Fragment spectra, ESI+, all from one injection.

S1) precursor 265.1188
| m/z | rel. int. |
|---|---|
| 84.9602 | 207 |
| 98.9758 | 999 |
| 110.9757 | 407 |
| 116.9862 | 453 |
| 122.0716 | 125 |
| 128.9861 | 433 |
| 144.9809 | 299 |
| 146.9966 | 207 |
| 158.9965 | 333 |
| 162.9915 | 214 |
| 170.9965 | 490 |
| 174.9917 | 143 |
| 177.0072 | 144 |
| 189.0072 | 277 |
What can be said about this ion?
Probably not a sample metabolite as such: calcium adduct ion, CaC7H21N4O4+. (p = 0.87). tR 22 s.

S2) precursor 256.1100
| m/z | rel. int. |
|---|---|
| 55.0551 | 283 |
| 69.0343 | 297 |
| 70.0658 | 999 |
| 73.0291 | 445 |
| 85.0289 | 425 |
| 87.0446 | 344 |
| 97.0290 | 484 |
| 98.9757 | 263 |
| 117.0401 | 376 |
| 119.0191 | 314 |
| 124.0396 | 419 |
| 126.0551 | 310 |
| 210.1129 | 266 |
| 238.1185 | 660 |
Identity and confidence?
Likely inorganic or metal-containing ion. This scan alone may not settle the call. (p = 0.76). tR 24 s.

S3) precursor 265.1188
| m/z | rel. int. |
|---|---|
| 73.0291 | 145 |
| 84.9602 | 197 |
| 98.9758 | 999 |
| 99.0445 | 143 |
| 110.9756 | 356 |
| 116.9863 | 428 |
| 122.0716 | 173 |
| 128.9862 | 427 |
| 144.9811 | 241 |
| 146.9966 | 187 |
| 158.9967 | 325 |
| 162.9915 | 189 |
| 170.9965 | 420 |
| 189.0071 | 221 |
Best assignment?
Probably not a sample metabolite as such: calcium adduct ion, CaC7H21N4O4+. (p = 0.87). tR 23 s.

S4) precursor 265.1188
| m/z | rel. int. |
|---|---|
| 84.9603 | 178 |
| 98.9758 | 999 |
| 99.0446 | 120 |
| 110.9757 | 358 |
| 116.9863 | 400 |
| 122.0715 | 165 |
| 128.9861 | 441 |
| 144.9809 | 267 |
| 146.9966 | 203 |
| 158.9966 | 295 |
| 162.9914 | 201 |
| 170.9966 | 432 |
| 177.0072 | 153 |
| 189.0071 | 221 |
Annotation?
Probably not a sample metabolite as such: calcium adduct ion, CaC7H21N4O4+. (p = 0.87). tR 22 s.

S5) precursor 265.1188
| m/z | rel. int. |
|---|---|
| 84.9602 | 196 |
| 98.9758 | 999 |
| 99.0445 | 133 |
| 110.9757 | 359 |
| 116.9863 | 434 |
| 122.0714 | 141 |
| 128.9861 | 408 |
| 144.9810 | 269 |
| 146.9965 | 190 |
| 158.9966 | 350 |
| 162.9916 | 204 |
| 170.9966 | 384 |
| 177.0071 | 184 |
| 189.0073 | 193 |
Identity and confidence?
Probably not a sample metabolite as such: calcium adduct ion, CaC7H21N4O4+. (p = 0.87). tR 24 s.

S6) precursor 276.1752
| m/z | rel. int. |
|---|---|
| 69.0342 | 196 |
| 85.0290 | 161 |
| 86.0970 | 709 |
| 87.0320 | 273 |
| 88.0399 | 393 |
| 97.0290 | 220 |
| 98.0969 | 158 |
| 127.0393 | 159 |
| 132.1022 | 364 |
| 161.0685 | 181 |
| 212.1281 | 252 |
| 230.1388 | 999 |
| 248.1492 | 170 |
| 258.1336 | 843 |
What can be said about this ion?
Likely inorganic or metal-containing ion. This scan alone may not settle the call. (p = 0.78). tR 25 s.

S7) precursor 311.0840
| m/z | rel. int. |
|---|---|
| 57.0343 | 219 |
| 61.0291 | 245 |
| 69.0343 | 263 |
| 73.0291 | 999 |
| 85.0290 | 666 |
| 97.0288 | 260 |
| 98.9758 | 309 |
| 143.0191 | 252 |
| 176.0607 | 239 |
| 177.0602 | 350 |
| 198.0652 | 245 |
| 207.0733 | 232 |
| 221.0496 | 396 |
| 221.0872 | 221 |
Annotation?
Probably not a sample metabolite as such: calcium adduct ion, CaC10H23O6S+. This scan alone may not settle the call. (p = 0.69). tR 23 s.

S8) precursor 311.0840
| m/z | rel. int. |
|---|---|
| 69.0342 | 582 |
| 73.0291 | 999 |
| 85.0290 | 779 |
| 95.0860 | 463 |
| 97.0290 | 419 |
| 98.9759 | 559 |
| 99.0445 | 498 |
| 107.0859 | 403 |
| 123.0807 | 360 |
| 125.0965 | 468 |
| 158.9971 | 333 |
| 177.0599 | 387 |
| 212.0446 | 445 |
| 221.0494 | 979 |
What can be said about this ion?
Probably not a sample metabolite as such: calcium adduct ion, CaC10H23O6S+. This scan alone may not settle the call. (p = 0.67). tR 24 s.

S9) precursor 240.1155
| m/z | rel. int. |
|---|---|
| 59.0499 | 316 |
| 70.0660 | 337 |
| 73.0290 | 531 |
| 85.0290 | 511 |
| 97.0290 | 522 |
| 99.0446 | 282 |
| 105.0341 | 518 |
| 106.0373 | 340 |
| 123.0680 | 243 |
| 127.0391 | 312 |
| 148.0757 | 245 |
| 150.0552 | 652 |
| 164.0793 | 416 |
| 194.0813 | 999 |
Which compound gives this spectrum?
Likely metal adduct ion. This scan alone may not settle the call. (p = 0.69). tR 23 s.

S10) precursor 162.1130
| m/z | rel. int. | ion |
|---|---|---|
| 56.9656 | 473 |  |
| 60.0452 | 427 | C2H6NO+ |
| 62.0608 | 411 | C2H8NO+ |
| 70.0658 | 997 | C4H8N+ (loss of C3H8O3) |
| 72.0451 | 473 | C3H6NO+ (loss of C4H10O2) |
| 73.0291 | 580 | C3H5O2+ (loss of C4H11NO) |
| 74.0607 | 463 | C3H8NO+ (loss of C4H8O2) |
| 84.9603 | 999 |  |
| 85.0290 | 438 | C4H5O2+ (loss of C3H11NO) |
| 98.9759 | 666 |  |
| 116.9863 | 386 |  |
| 119.0181 | 566 |  |
| 120.0812 | 462 |  |
| 162.1123 | 669 | C7H16NO3+ precursor |
What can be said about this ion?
The ion is C7H16NO3+. (p = 0.95). tR 26 s.

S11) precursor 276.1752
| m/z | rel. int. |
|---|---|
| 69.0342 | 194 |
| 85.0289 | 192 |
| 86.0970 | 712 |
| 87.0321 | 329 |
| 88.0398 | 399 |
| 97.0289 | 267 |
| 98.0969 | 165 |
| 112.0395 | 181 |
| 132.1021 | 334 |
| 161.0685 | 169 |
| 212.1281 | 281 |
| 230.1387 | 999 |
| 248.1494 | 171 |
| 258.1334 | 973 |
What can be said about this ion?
Likely inorganic or metal-containing ion. This scan alone may not settle the call. (p = 0.78). tR 25 s.

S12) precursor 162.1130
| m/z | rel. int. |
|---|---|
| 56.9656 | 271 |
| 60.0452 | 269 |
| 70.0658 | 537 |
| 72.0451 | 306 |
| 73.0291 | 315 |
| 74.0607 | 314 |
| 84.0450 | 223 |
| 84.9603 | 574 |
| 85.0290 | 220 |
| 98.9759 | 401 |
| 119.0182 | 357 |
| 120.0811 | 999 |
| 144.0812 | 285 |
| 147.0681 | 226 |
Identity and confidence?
The ion is C7H16NO3+. tR 26 s.

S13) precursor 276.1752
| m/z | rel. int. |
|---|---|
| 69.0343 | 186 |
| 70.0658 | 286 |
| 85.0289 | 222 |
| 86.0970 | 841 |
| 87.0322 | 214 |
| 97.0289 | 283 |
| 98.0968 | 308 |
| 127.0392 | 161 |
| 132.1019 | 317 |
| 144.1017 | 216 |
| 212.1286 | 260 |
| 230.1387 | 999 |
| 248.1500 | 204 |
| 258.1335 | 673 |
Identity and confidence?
Likely inorganic or metal-containing ion. This scan alone may not settle the call. (p = 0.78). tR 24 s.

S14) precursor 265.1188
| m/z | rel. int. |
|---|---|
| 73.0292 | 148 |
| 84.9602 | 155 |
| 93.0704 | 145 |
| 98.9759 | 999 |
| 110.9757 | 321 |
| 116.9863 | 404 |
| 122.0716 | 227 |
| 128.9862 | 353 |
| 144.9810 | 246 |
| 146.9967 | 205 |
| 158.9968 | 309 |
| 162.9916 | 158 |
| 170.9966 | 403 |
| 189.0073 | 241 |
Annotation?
Probably not a sample metabolite as such: calcium adduct ion, CaC7H21N4O4+. (p = 0.87). tR 23 s.

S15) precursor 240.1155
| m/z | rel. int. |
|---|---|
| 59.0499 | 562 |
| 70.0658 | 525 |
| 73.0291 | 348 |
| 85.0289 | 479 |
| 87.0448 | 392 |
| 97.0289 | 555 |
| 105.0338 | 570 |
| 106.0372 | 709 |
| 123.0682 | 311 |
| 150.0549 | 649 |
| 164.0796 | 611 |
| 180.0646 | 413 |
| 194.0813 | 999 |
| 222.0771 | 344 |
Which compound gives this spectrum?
Likely metal adduct ion. This scan alone may not settle the call. (p = 0.69). tR 25 s.

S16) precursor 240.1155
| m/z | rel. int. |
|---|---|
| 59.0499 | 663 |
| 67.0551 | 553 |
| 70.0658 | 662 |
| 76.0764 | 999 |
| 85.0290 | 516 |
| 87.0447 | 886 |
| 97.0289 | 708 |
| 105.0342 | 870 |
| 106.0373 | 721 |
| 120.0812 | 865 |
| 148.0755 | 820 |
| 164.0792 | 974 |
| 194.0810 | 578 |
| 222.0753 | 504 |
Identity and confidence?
Likely metal adduct ion. This scan alone may not settle the call. (p = 0.69). tR 27 s.

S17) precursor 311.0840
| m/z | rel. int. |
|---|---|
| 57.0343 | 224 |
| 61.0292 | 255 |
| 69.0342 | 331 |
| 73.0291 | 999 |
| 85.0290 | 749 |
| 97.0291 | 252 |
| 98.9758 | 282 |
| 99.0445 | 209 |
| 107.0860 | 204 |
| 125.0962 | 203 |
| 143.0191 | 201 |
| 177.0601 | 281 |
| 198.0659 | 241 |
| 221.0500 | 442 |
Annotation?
Probably not a sample metabolite as such: calcium adduct ion, CaC10H23O6S+. This scan alone may not settle the call. (p = 0.64). tR 24 s.

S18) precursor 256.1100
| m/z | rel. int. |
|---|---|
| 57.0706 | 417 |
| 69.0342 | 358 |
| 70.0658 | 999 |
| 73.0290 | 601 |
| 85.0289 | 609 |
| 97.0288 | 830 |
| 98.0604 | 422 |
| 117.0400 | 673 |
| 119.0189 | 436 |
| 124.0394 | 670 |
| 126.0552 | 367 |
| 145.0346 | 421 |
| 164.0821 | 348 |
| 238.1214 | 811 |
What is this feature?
Likely inorganic or metal-containing ion. This scan alone may not settle the call. (p = 0.77). tR 23 s.

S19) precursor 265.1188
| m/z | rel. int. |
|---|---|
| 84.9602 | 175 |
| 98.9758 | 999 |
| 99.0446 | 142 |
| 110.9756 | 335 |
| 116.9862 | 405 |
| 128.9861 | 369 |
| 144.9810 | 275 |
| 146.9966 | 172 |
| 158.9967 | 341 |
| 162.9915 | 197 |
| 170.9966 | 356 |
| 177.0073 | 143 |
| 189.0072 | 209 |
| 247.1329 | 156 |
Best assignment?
The ion is C13H17N2O4+. This scan alone may not settle the call. Some main peaks are unassigned, so the spectrum may be mixed. tR 26 s.

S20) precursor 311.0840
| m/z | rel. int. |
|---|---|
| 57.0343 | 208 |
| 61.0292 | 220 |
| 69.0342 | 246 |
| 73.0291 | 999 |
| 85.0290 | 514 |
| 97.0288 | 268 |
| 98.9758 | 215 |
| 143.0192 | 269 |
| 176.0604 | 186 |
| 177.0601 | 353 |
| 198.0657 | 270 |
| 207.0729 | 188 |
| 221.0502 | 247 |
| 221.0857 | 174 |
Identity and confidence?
Probably not a sample metabolite as such: calcium adduct ion, CaC10H23O6S+. This scan alone may not settle the call. (p = 0.68). tR 23 s.

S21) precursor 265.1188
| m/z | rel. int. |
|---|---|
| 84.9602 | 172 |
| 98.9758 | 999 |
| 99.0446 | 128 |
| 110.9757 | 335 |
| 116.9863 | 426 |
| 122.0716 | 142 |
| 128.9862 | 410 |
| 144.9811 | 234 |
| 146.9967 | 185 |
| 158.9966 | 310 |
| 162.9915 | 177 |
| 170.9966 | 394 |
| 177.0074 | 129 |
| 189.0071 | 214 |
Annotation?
Probably not a sample metabolite as such: calcium adduct ion, CaC7H21N4O4+. (p = 0.87). tR 25 s.

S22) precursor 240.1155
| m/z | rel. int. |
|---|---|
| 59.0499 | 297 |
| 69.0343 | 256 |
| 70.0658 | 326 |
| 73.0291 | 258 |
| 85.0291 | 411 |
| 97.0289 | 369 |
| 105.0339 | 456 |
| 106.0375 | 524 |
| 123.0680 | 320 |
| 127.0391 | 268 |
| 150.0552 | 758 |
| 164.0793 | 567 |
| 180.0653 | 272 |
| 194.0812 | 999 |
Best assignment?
Likely metal adduct ion. This scan alone may not settle the call. (p = 0.69). tR 25 s.

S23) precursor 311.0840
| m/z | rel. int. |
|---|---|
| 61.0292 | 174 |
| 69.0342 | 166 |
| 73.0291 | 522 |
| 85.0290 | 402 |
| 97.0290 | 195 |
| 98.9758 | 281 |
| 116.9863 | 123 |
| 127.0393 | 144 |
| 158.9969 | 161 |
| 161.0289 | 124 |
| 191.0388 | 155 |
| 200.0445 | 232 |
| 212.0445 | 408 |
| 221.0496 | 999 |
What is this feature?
Probably not a sample metabolite as such: calcium adduct ion, CaC10H23O6S+. (p = 0.56). tR 22 s.

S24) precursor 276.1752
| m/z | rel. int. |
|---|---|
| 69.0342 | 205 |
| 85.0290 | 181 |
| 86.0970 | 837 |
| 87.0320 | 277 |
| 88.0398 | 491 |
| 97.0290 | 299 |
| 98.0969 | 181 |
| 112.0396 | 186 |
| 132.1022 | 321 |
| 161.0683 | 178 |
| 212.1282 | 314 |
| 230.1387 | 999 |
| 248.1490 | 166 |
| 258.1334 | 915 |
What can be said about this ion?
Likely inorganic or metal-containing ion. This scan alone may not settle the call. (p = 0.78). tR 26 s.

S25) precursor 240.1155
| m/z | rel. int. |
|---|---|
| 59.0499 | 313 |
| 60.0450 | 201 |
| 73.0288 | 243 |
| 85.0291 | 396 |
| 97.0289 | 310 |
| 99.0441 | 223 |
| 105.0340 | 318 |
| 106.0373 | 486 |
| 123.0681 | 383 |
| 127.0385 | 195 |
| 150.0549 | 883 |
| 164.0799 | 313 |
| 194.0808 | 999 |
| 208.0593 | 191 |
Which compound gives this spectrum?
Likely metal adduct ion. This scan alone may not settle the call. (p = 0.69). tR 24 s.

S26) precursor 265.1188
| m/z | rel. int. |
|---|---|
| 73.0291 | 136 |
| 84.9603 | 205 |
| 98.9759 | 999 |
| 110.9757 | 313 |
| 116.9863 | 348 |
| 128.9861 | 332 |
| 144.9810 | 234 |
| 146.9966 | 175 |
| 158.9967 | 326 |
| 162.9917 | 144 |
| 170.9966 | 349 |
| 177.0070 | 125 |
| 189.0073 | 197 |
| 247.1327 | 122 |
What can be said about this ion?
The ion is C13H17N2O4+. This scan alone may not settle the call. Some main peaks are unassigned, so the spectrum may be mixed. tR 27 s.

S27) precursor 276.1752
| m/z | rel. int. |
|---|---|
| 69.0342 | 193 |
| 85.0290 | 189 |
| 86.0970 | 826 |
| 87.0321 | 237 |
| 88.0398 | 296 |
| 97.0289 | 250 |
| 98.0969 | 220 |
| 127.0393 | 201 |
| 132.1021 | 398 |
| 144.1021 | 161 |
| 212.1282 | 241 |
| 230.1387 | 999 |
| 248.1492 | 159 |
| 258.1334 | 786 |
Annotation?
Likely inorganic or metal-containing ion. This scan alone may not settle the call. (p = 0.78). tR 24 s.

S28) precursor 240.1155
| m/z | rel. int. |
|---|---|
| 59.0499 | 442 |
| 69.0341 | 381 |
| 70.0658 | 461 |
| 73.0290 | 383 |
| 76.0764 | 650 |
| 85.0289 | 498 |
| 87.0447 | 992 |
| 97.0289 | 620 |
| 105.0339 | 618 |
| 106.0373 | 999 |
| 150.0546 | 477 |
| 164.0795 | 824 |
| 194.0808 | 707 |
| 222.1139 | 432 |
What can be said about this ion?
Likely metal adduct ion. This scan alone may not settle the call. (p = 0.69). tR 26 s.

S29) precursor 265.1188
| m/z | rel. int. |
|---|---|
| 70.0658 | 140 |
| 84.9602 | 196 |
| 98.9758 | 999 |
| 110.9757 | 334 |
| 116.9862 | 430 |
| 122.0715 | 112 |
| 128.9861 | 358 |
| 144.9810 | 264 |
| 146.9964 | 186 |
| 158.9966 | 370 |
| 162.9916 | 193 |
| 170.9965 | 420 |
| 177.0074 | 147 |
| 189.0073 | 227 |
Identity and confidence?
Probably not a sample metabolite as such: calcium adduct ion, CaC7H21N4O4+. (p = 0.87). tR 25 s.

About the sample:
Source given for the study: chemicals
MS platform: Q Exactive Plus
Preparation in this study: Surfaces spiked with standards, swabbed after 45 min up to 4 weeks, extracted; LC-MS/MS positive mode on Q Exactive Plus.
Time: 10080 min
Material: phenylacetyl L-glutamine
Dose: 50 uM
Setting: Floor surface
Data set: Swabbing Project Massive Documents data
MassIVE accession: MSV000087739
